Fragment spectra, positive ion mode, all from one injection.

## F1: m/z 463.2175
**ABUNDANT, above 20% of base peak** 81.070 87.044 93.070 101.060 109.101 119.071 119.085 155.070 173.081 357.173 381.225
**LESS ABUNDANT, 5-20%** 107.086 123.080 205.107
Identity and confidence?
Ion C21H35O11+, likely [M+H]+ of C21H34O11; structure open. Class: Carboxylic acids and derivatives. Elutes at 513 s.
Assigned peaks: 81.070 C6H9+; 87.044 C4H7O2+; 93.070 C7H9+; 101.060 C5H9O2+; 107.086 C8H11+; 109.101 C8H13+; 119.071 C5H11O3+; 119.085 C9H11+; 123.080 C8H11O+; 155.070 C8H11O3+; 173.081 C8H13O4+; 205.107 C9H17O5+

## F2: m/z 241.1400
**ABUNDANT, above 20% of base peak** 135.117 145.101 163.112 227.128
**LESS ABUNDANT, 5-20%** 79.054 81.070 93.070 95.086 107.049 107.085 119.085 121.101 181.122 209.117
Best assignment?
No formula scored well. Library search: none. Elutes at 516 s.

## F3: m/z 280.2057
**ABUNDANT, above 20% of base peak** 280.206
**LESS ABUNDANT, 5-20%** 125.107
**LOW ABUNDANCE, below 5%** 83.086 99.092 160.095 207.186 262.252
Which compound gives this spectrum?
Ion formula C20H26N+; adduct and structure open. A better scan would help confirm this. Elutes at 516 s.

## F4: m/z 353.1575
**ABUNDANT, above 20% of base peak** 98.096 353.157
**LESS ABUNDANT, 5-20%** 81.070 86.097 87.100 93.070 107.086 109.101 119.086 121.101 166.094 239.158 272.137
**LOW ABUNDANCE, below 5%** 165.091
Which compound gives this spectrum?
Small ions: 121.101 C9H13+, 119.086 C9H11+, 109.101 C8H13+, 107.086 C8H11+, 98.096 C6H12N+, 93.070 C7H9+, 86.097 C5H12N+, 81.070 C6H9+. No formula scored well. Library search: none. Elutes at 517 s.

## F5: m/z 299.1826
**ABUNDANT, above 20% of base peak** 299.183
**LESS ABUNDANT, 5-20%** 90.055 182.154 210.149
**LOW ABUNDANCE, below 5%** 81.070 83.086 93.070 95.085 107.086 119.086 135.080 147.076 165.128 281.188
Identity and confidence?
Ion formula C14H28NaO5+; adduct and structure open. Another ion of the same compound would help confirm this. Elutes at 519 s.

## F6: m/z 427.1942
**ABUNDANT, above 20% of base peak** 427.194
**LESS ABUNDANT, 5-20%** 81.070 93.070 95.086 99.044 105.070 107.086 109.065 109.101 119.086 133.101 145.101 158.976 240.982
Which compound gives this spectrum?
Ion C19H32NaO9+, likely [M+Na]+ of C19H32O9; structure open. Another ion of the same compound would help confirm this. Elutes at 520 s.
Assigned peaks: 81.070 C6H9+; 93.070 C7H9+; 95.086 C7H11+; 99.044 C5H7O2+; 105.070 C8H9+; 107.086 C8H11+; 109.065 C7H9O+; 109.101 C8H13+; 119.086 C9H11+; 133.101 C10H13+; 145.101 C11H13+; 158.976 CH3O9+; 427.194 C19H32NaO9+ precursor

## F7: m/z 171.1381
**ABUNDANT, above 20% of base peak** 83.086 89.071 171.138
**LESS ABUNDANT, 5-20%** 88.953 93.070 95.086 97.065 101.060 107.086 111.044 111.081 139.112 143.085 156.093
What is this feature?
Ion C10H19O2+, likely [M+H]+ of C10H18O2; structure open. Elutes at 521 s.

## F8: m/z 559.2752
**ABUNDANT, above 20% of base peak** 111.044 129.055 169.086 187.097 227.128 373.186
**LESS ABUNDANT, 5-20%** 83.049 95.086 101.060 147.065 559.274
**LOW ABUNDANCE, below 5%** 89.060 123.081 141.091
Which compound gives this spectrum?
Ranked ion formulas (unconfirmed): C27H43O12+ 0.89. Assuming C27H43O12+: main product ions: 373.186 C18H29O8+, 227.128 C12H19O4+, 187.097 C9H15O4+, 169.086 C9H13O3+, 147.065 C6H11O4+, 129.055 C6H9O3+, 111.044 C6H7O2+, 101.060 C5H9O2+, 95.086 C7H11+, 83.049 C5H7O+. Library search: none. Elutes at 522 s.

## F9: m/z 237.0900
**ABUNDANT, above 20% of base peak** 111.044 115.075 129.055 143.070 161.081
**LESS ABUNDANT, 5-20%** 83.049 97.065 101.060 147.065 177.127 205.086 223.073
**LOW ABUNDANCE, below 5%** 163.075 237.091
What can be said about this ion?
Ion formula probably C10H18ClO4+. Elutes at 523 s.
Assigned peaks: 83.049 C5H7O+; 97.065 C6H9O+; 101.060 C5H9O2+; 111.044 C6H7O2+; 115.075 C6H11O2+; 129.055 C6H9O3+; 143.070 C7H11O3+ loss of C3H7ClO; 147.065 C6H11O4+ loss of C4H7Cl; 161.081 C7H13O4+ loss of C3H5Cl; 223.073 C9H16ClO4+ loss of CH2; 237.091 C10H18ClO4+ precursor

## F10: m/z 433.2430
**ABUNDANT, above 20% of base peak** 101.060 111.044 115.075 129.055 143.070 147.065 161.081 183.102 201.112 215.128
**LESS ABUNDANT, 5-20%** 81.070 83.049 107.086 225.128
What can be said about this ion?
Ion C21H37O9+, likely [M+H]+ of C21H36O9; structure open. Elutes at 525 s.
Assigned peaks: 81.070 C6H9+; 83.049 C5H7O+; 101.060 C5H9O2+; 107.086 C8H11+; 111.044 C6H7O2+; 115.075 C6H11O2+; 129.055 C6H9O3+; 143.070 C7H11O3+; 147.065 C6H11O4+; 161.081 C7H13O4+; 183.102 C10H15O3+; 201.112 C10H17O4+; 215.128 C11H19O4+; 225.128 C16H17O+

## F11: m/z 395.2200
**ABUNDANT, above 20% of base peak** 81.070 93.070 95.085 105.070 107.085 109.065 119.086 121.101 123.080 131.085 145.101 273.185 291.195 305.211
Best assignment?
Small ions: 145.101 C11H13+, 131.085 C10H11+, 123.080 C8H11O+, 121.101 C9H13+, 119.086 C9H11+, 109.065 C7H9O+, 107.085 C8H11+, 105.070 C8H9+, 95.085 C7H11+, 93.070 C7H9+, 81.070 C6H9+. Ranked ion formulas (unconfirmed): C25H31O4+ 0.29. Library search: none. Elutes at 526 s.

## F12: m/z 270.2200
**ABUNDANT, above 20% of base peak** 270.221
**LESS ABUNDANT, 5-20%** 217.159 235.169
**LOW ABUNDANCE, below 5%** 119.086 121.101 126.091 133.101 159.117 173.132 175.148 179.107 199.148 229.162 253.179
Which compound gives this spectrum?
Small ions: 173.132 C13H17+, 159.117 C12H15+, 133.101 C10H13+, 121.101 C9H13+, 119.086 C9H11+. No formula scored well. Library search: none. Elutes at 527 s.

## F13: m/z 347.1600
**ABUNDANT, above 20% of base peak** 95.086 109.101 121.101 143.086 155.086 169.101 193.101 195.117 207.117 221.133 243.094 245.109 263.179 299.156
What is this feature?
Ion formula probably C18H23N2O5+. Another ion of the same compound would help confirm this. Elutes at 529 s.
Assigned peaks: 95.086 C7H11+; 109.101 C8H13+; 121.101 C9H13+; 143.086 C11H11+; 155.086 C12H11+; 169.101 C13H13+; 193.101 C15H13+; 195.117 C15H15+; 207.117 C16H15+; 221.133 C17H17+

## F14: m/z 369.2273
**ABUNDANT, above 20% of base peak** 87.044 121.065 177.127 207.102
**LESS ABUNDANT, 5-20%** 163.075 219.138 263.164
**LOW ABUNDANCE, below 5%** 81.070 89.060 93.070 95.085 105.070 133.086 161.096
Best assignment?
Likely Cc1cc(CCC(=O)OCCOCCOCCO)cc(C(C)(C)C)c1O (C20H32O6, [M+H]+). Class: Benzene and substituted derivatives. Elutes at 529 s.
Chance of each structure for C20H32O6 [M+H]+: Cc1cc(CCC(=O)OCCOCCOCCO)cc(C(C)(C)C)c1O (71%); none of these (29%)
Assigned peaks: 87.044 C4H7O2+; 89.060 C4H9O2+ from *CCOCCO; 121.065 C8H9O+; 133.086 C6H13O3+ from *CCOCCOCCO; 163.075 C10H11O2+; 177.127 C12H17O+ from *Cc1cc(C)c(O)c(C(C)(C)C)c1; 207.102 C12H15O3+; 219.138 C14H19O2+ from *C(=O)CCc1cc(C)c(O)c(C(C)(C)C)c1; 263.164 C16H23O3+ from *CCOC(=O)CCc1cc(C)c(O)c(C(C)(C)C)c1

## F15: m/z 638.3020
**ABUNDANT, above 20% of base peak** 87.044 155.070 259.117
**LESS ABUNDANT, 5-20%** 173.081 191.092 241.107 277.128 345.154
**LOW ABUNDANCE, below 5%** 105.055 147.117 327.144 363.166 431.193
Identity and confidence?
Likely CC(O)CC(=O)OC(C)CC(=O)OC(C)CC(=O)OC(C)CC(=O)OC(C)CC(=O)OC(C)CC(=O)OC(C)CC(=O)O (C28H44O15, [M+NH4]+). Class: Carboxylic acids and derivatives. Elutes at 530 s.
Chance of each structure for C28H44O15 [M+NH4]+: CC(O)CC(=O)OC(C)CC(=O)OC(C)CC(=O)OC(C)CC(=O)OC(C)CC(=O)OC(C)CC(=O)OC(C)CC(=O)O (75%); none of these (25%)
Assigned peaks: 87.044 C4H7O2+; 155.070 C8H11O3+; 173.081 C8H13O4+; 191.092 C8H15O5+; 241.107 C12H17O5+; 259.117 C12H19O6+; 277.128 C12H21O7+; 345.154 C16H25O8+; 363.166 C16H27O9+

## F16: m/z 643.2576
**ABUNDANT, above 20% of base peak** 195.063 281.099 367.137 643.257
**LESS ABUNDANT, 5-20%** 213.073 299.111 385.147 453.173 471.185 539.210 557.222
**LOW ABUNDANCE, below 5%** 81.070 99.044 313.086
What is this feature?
Likely CC(O)CC(=O)OC(C)CC(=O)OC(C)CC(=O)OC(C)CC(=O)OC(C)CC(=O)OC(C)CC(=O)OC(C)CC(=O)O (C28H44O15, [M+Na]+). Class: Carboxylic acids and derivatives. Elutes at 530 s.
Chance of each structure for C28H44O15 [M+Na]+: CC(O)CC(=O)OC(C)CC(=O)OC(C)CC(=O)OC(C)CC(=O)OC(C)CC(=O)OC(C)CC(=O)OC(C)CC(=O)O (78%); none of these (22%)
Assigned peaks: 81.070 C6H9+; 99.044 C5H7O2+; 195.063 C8H12NaO4+; 213.073 C8H14NaO5+; 281.099 C12H18NaO6+; 299.111 C12H20NaO7+; 313.086 C21H13O3+; 367.137 C16H24NaO8+; 385.147 C16H26NaO9+; 453.173 C20H30NaO10+; 539.210 C24H36NaO12+; 643.257 C28H44NaO15+ precursor

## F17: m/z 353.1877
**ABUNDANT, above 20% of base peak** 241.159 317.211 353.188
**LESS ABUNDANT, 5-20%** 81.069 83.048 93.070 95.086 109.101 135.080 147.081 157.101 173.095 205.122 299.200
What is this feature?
Ion C20H30ClO3+, likely [M+H]+ of C20H29ClO3; structure open. Elutes at 531 s.
Chance of each structure for C20H29ClO3 [M+H]+: chlorodihydroxyandrostenone, CC1(O)CCC2C3CCC4=CC(=O)CCC4(C)C3(Cl)C(O)CC21C (38%); C=C(C)CCCC1(C)C(Cl)CC(O)C2(C)C(C=O)C(C=O)=CCC12 (5%); none of these (57%)
Assigned peaks: 81.069 C6H9+; 83.048 C5H7O+; 93.070 C7H9+; 95.086 C7H11+; 109.101 C8H13+; 135.080 C9H11O+; 147.081 C10H11O+; 157.101 C12H13+; 173.095 C12H13O+; 205.122 C13H17O2+; 241.159 C17H21O+; 299.200 C20H27O2+ loss of H3ClO; 317.211 C20H29O3+ loss of HCl; 353.188 C20H30ClO3+ precursor

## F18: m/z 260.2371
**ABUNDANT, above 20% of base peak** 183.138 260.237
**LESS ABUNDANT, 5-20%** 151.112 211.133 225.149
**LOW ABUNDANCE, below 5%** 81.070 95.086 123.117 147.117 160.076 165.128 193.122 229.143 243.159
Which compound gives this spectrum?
Ion formula probably C18H30N+. Another ion of the same compound would help confirm this. Elutes at 537 s.

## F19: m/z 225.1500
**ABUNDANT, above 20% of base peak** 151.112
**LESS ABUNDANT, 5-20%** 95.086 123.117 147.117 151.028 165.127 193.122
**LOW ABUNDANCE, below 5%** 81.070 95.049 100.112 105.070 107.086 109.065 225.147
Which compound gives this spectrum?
Small ions: 165.127 C11H17O+, 151.112 C10H15O+, 147.117 C11H15+, 123.117 C9H15+, 95.086 C7H11+. No formula scored well. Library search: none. Elutes at 538 s.

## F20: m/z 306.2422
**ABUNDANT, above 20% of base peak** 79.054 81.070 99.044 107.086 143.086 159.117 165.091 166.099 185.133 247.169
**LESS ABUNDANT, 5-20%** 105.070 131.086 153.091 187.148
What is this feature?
Precursor loses C3H9N to 247.169. Ranked ion formulas (unconfirmed): C19H32NO2+ 0.80. Assuming C19H32NO2+: fragments: 247.169 C16H23O2+, 187.148 C14H19+, 165.091 C10H13O2+, 159.117 C12H15+, 153.091 C9H13O2+, 143.086 C11H11+, 131.086 C10H11+, 107.086 C8H11+, 105.070 C8H9+, 99.044 C5H7O2+, 81.070 C6H9+, 79.054 C6H7+. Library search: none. Elutes at 543 s.

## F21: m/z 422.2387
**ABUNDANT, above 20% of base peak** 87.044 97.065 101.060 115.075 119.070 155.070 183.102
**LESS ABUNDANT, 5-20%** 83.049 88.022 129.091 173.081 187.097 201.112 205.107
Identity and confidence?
Ion C19H36NO9+, likely [M+NH4]+ of C19H32O9; structure open. A better scan would help confirm this. Elutes at 544 s.
Assigned peaks: 83.049 C5H7O+; 87.044 C4H7O2+; 97.065 C6H9O+; 101.060 C5H9O2+; 115.075 C6H11O2+; 119.070 C5H11O3+; 129.091 C7H13O2+; 155.070 C8H11O3+; 173.081 C8H13O4+; 183.102 C10H15O3+; 187.097 C9H15O4+; 201.112 C10H17O4+; 205.107 C9H17O5+

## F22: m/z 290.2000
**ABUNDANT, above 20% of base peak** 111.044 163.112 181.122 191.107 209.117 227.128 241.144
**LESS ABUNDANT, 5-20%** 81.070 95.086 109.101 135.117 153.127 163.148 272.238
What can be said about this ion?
Small ions: 153.127 C10H17O+, 109.101 C8H13+, 95.086 C7H11+, 81.070 C6H9+. No formula scored well. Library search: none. Elutes at 549 s.

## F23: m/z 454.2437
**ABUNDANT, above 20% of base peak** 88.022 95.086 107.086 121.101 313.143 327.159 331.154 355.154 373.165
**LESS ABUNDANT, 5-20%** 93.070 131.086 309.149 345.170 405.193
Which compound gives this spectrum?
Ion C23H36NO8+, likely [M+NH4]+ of C23H32O8; structure open. Elutes at 551 s.
Assigned peaks: 93.070 C7H9+; 95.086 C7H11+; 107.086 C8H11+; 121.101 C9H13+; 131.086 C10H11+; 309.149 C20H21O3+; 327.159 C20H23O4+; 345.170 C20H25O5+; 355.154 C21H23O5+ loss of C2H13NO3; 373.165 C21H25O6+ loss of C2H11NO2

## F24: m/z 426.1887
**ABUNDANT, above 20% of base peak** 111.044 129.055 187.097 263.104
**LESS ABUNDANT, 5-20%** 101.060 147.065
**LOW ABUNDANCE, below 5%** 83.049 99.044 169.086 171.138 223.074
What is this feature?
Ion C18H33ClNO8+, likely [M+NH4]+ of C18H29ClO8; structure open. Another ion of the same compound would help confirm this. Elutes at 551 s.
Assigned peaks: 99.044 C5H7O2+; 101.060 C5H9O2+; 111.044 C6H7O2+; 129.055 C6H9O3+; 147.065 C6H11O4+; 187.097 C9H15O4+; 263.104 C12H20ClO4+

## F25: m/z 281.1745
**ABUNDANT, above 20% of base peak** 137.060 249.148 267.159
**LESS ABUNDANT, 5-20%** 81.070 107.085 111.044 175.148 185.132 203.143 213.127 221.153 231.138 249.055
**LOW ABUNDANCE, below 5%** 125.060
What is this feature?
Ion C16H25O4+, likely [M+H]+ of C16H24O4; structure open. Elutes at 554 s.
Assigned peaks: 81.070 C6H9+; 107.085 C8H11+; 111.044 C6H7O2+; 125.060 C7H9O2+; 137.060 C8H9O2+; 175.148 C13H19+; 185.132 C14H17+ loss of C2H8O4; 203.143 C14H19O+ loss of C2H6O3; 213.127 C15H17O+ loss of CH8O3; 221.153 C14H21O2+ loss of C2H4O2; 231.138 C15H19O2+ loss of CH6O2; 249.148 C15H21O3+ loss of CH4O; 267.159 C15H23O4+ loss of CH2

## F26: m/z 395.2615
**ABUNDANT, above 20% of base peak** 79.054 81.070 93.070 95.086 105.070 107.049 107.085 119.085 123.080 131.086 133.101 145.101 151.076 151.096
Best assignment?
Ion formula probably C22H36NO5+. What was isolated is the M+1 isotope of that ion. Elutes at 555 s.

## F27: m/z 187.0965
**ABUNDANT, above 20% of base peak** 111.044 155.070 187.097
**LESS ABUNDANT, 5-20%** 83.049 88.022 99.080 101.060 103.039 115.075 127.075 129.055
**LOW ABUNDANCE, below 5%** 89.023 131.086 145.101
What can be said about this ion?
Ion C9H15O4+, likely [M+H]+ of C9H14O4; structure open. Elutes at 556 s.
Assigned peaks: 83.049 C5H7O+; 99.080 C6H11O+ loss of C3H4O3; 101.060 C5H9O2+ loss of C4H6O2; 103.039 C4H7O3+ loss of C5H8O; 111.044 C6H7O2+ loss of C3H8O2; 115.075 C6H11O2+ loss of C3H4O2; 127.075 C7H11O2+ loss of C2H4O2; 129.055 C6H9O3+ loss of C3H6O; 155.070 C8H11O3+ loss of CH4O; 187.097 C9H15O4+ precursor

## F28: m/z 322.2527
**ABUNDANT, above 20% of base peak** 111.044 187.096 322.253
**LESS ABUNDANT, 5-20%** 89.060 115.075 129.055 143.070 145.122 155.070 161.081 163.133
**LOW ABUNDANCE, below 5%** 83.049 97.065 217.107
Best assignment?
Small ions: 145.122 C8H17O2+, 115.075 C6H11O2+, 111.044 C6H7O2+, 89.060 C4H9O2+, 83.049 C5H7O+. No formula scored well. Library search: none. Elutes at 558 s.

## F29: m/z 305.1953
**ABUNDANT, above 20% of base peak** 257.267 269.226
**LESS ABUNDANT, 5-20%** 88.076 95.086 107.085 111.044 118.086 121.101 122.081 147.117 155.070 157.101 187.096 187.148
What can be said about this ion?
Ion formula C15H29O6+; adduct and structure open. A better scan would help confirm this. Elutes at 562 s.

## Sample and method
Source given for the study: environmental samples
Mass spectrometer: Q Exactive
Sample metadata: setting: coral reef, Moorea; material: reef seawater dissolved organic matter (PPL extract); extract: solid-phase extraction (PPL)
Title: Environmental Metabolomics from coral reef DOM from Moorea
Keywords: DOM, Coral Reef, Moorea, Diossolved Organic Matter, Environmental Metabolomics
